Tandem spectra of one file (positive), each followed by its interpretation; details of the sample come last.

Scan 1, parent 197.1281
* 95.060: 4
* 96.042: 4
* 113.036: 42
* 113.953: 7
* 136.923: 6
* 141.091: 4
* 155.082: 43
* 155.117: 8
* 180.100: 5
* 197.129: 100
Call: Ion C10H17N2O2+, likely [M+H]+ of C10H16N2O2; structure open. A better scan would help confirm this. Elutes at 1077 s.
Peak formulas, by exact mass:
  m/z 95.060 C5H7N2+
  m/z 113.036 C4H5N2O2+ loss of C6H12
  m/z 141.091 C8H13O2+ loss of C2H4N2
  m/z 155.082 C7H11N2O2+ loss of C3H6
  m/z 155.117 C8H15N2O+ loss of C2H2O
  m/z 197.129 C10H17N2O2+ precursor

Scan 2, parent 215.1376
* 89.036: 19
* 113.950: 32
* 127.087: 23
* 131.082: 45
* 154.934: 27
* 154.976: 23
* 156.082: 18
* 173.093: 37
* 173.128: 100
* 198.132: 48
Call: Mass differences fit C2H2O to 173.128. Elutes at 1078 s.

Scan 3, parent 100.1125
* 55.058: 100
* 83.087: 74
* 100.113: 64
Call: Composition C6H14N+; not identified further. Elutes at 1079 s.

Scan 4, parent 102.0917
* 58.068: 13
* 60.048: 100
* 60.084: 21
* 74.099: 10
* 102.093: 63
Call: Ion formula probably C5H12NO+. Elutes at 1079 s.

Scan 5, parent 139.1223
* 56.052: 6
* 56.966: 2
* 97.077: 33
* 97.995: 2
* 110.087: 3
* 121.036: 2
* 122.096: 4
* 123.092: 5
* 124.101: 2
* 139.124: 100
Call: Ion formula probably C8H15N2+. The call may need more than this one scan. Elutes at 1081 s.

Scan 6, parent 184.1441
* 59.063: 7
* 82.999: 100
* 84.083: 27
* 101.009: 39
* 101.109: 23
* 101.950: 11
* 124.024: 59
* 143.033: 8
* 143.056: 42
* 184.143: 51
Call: Ion formula probably C9H18N3O+. This ion alone may not settle the call. Much of the strong signal is not assigned to this ion. Elutes at 1081 s.

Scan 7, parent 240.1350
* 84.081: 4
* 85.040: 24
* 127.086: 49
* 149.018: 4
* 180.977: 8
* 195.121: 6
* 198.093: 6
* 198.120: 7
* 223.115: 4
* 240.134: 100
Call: Small ions: 85.040 C3H5N2O+, 84.081 C5H10N+. Elutes at 1083 s.

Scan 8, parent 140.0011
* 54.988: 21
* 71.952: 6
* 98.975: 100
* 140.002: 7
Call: Likely inorganic or metal-containing ion. Elutes at 1084 s.

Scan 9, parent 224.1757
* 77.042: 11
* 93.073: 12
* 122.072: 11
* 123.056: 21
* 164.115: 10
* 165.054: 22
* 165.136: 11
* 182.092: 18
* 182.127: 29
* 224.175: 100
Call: No confident match or formula. Elutes at 1084 s.

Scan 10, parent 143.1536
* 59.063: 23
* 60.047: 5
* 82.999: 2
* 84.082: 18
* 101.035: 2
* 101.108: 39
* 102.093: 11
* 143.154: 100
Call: Ion formula probably C8H19N2+. The call may need more than this one scan. Elutes at 1086 s.

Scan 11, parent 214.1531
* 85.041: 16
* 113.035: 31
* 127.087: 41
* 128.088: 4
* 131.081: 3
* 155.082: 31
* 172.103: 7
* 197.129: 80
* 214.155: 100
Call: Ion formula probably C10H20N3O2+. Elutes at 1087 s.
Peak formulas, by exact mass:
  m/z 113.035 C4H5N2O2+
  m/z 127.087 C6H11N2O+ loss of C4H9NO
  m/z 131.081 C5H11N2O2+ loss of C5H9N
  m/z 155.082 C7H11N2O2+ loss of C3H9N
  m/z 197.129 C10H17N2O2+ loss of NH3
  m/z 214.155 C10H20N3O2+ precursor

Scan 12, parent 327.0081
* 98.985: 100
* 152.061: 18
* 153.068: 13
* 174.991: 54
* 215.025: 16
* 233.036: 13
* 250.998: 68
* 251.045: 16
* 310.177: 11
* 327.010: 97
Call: Ion C9H19Cl3O4P+, likely [M+H]+ of C9H18Cl3O4P; structure open. Elutes at 1088 s.

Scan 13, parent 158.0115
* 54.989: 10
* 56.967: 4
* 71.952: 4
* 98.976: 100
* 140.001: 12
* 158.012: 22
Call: Likely inorganic or metal-containing ion. Elutes at 1089 s.

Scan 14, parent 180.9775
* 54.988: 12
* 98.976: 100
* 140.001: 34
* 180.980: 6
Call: Likely inorganic or metal-containing ion. Elutes at 1089 s.

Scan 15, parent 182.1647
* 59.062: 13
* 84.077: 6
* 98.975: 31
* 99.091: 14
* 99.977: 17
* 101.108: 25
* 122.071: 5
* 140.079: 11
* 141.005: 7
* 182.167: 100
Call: Small ions: 101.108 C5H13N2+, 99.091 C5H11N2+. Elutes at 1090 s.

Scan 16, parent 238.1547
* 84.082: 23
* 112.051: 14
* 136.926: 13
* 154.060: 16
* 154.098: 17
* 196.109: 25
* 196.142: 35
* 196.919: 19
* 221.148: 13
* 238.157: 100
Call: Ion formula probably C12H20N3O2+. This ion alone may not settle the call. Elutes at 1091 s.

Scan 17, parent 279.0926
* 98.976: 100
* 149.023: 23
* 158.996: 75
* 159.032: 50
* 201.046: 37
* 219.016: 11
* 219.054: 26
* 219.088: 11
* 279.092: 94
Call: Composition C18H16OP+; not identified further. Much of the strong signal is not assigned to this ion. Elutes at 1095 s.

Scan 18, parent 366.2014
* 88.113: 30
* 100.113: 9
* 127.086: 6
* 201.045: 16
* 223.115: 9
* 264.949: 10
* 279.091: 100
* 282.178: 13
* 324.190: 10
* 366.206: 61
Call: Mass differences fit C2H2O to 324.190. Small ions: 100.113 C6H14N+, 88.113 C5H14N+. Elutes at 1096 s.

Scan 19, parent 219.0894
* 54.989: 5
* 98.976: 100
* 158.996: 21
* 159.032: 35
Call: Likely metal adduct ion. Elutes at 1098 s.

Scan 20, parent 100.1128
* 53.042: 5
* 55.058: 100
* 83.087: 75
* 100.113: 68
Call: Composition C6H14N+; not identified further. Elutes at 1100 s.

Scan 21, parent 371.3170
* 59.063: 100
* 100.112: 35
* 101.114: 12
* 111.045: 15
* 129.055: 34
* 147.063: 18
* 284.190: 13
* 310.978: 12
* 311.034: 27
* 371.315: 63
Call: Composition C22H43O4+; not identified further. A better scan would help confirm this. Elutes at 1101 s.

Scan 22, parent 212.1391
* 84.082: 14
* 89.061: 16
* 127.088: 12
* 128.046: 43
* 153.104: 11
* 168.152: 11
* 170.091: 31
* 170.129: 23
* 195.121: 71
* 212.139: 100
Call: Mass differences fit C2H2O to 170.129. Small ions: 127.088 C6H11N2O+, 89.061 C4H9O2+. Often a marker: 89.061 (polyethylene glycol unit); isomers are possible. Elutes at 1102 s.

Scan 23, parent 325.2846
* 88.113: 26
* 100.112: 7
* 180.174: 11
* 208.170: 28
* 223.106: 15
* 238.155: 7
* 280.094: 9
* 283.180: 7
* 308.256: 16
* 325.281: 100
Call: Small ions: 100.112 C6H14N+, 88.113 C5H14N+. Elutes at 1103 s.

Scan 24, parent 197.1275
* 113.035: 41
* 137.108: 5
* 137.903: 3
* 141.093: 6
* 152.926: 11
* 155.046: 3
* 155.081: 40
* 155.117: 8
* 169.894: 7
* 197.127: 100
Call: Ion C10H17N2O2+, likely [M+H]+ of C10H16N2O2; structure open. A better scan would help confirm this. Elutes at 1106 s.
Peak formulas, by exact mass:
  m/z 113.035 C4H5N2O2+ loss of C6H12
  m/z 137.108 C8H13N2+ loss of C2H4O2
  m/z 155.081 C7H11N2O2+ loss of C3H6
  m/z 155.117 C8H15N2O+ loss of C2H2O
  m/z 197.127 C10H17N2O2+ precursor

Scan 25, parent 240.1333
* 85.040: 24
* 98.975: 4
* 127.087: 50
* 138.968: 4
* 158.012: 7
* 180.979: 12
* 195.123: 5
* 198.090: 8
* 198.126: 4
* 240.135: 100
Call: Tentative formulas, best first: C11H18N3O3+, score 0.61. The first would be C11H17N3O3 as [M+H]+. Assuming C11H18N3O3+: fragments: 127.087 C6H11N2O+, 85.040 C3H5N2O+. Elutes at 1108 s.

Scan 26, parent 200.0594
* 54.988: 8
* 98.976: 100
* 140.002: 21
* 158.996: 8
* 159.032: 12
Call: Probably not a sample metabolite as such: calcium adduct ion, CaC7H14NO3+. Elutes at 1110 s.

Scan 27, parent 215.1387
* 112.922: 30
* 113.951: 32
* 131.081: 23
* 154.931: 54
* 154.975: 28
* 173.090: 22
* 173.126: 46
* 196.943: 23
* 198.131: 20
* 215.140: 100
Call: Small ions: 131.081 C5H11N2O2+. Elutes at 1111 s.

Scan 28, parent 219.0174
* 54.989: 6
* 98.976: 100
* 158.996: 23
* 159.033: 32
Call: Likely metal adduct ion. Elutes at 1114 s.

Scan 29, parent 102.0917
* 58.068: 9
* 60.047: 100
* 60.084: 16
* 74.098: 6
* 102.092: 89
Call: Ion formula probably C5H12NO+. Elutes at 1115 s.

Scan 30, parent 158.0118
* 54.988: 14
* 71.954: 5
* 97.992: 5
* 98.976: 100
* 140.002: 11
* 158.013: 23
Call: Likely inorganic or metal-containing ion. Elutes at 1119 s.

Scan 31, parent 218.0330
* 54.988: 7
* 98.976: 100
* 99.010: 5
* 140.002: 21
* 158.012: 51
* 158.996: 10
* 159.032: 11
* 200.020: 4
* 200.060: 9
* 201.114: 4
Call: Probably not a sample metabolite as such: calcium adduct ion, CaC6H12NO5+. Elutes at 1122 s.

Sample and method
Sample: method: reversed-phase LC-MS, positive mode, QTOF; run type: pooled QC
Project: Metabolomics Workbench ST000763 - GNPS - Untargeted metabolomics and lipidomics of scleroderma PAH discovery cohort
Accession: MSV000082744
